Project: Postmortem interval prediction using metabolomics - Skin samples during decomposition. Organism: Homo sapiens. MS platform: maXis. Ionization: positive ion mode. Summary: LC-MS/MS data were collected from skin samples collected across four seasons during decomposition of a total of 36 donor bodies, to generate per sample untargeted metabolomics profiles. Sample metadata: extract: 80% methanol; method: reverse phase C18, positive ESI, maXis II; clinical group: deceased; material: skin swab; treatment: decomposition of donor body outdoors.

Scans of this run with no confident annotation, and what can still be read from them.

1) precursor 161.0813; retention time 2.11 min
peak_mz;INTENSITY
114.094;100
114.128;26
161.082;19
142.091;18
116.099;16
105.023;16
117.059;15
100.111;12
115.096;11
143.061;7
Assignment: Ion formula C7H13O4+; adduct and structure open. A better scan would help confirm this. Some main peaks are unassigned, so the spectrum may be mixed.

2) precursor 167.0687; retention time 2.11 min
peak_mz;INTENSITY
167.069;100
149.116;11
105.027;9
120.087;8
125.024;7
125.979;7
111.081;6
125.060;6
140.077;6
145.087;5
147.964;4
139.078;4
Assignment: Ion formula probably C9H11O3+. A better scan would help confirm this.

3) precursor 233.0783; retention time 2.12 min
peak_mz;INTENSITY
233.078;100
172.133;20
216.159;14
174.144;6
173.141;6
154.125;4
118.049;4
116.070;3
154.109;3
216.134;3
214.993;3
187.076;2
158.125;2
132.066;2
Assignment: Ion formula probably C11H14NaO4+. This ion alone may not settle the call.

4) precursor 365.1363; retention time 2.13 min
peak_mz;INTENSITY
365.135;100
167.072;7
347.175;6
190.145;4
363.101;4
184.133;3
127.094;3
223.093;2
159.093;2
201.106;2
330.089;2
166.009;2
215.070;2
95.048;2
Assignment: Ion formula C20H22NaO5+; adduct and structure open. This ion alone may not settle the call.

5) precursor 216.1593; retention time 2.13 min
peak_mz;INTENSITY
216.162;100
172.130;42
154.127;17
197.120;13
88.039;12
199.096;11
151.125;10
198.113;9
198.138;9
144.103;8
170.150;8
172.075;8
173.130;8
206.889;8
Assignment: Fragments with one fitting formula: 151.125 C9H15N2+, 88.039 C3H6NO2+.

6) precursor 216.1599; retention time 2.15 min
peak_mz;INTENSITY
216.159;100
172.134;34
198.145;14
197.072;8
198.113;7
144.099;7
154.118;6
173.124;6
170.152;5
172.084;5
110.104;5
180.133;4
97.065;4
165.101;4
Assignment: C11H22NO3+; most likely C11H21NO3 as [M+H]+. No structure assigned.

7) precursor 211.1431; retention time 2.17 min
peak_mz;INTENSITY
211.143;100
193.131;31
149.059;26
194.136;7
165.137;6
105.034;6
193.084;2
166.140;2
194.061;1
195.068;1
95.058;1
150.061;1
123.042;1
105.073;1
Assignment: Ion formula C11H19N2O2+; adduct and structure open. A better scan would help confirm this.

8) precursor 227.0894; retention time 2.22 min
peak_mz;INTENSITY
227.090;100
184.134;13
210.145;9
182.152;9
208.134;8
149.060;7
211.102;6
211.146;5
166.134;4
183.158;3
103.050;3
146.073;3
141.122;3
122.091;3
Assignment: Ion formula C11H15O5+; adduct and structure open. A better scan would help confirm this.

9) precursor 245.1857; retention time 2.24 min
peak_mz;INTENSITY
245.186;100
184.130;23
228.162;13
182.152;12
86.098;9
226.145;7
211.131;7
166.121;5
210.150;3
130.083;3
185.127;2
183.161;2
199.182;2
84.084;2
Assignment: Ion formula C12H25N2O3+; adduct and structure open. A better scan would help confirm this.

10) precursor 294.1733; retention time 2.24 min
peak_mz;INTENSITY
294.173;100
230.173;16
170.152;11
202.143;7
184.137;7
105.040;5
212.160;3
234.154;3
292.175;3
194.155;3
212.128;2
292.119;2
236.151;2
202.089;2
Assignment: Precursor loses C2H4O2 to 234.154.

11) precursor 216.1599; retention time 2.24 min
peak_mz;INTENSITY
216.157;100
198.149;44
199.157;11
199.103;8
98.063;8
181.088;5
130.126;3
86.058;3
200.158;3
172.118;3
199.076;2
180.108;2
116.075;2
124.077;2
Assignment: Precursor loses H2O to 198.149. Ranked ion formulas (unconfirmed): C11H22NO3+ (32% of fragment height). If right, neutral C11H21NO3, [M+H]+.

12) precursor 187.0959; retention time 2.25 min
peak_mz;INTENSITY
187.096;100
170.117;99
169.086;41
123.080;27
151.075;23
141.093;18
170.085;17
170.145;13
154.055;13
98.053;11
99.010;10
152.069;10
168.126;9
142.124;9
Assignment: Ion formula probably C9H15O4+.

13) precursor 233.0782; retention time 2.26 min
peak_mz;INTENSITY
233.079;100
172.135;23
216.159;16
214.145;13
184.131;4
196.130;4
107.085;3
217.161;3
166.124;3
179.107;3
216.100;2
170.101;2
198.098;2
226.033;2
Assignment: Ion formula probably C11H14NaO4+. This ion alone may not settle the call.

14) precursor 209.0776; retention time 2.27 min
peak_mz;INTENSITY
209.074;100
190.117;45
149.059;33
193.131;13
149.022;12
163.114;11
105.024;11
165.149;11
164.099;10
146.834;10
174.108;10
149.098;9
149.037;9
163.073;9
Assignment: Precursor loses CH2O2 to 163.073.

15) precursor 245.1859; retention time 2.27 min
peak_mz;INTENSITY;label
228.162;100;C12H22NO3+ (NH3 lost)
184.133;95;C10H18NO2+ (C2H7NO lost)
186.147;67;C10H20NO2+ (C2H5NO lost)
210.142;31;
226.146;29;
211.131;27;
202.144;17;C10H20NO3+ (C2H5N lost)
182.152;16;C11H20NO+ (CH5NO2 lost)
86.100;16;
185.130;11;C9H17N2O2+ (C3H8O lost)
168.139;11;C10H18NO+ (C2H7NO2 lost)
170.155;11;C10H20NO+ (C2H5NO2 lost)
108.084;10;
97.106;10;
Assignment: Ion formula probably C12H25N2O3+. (p = 0.52).
Chance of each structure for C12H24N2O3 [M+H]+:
15% 10-(2-aminoethylamino)-10-oxodecanoic acid, NCCNC(=O)CCCCCCCCC(=O)O
85% not listed
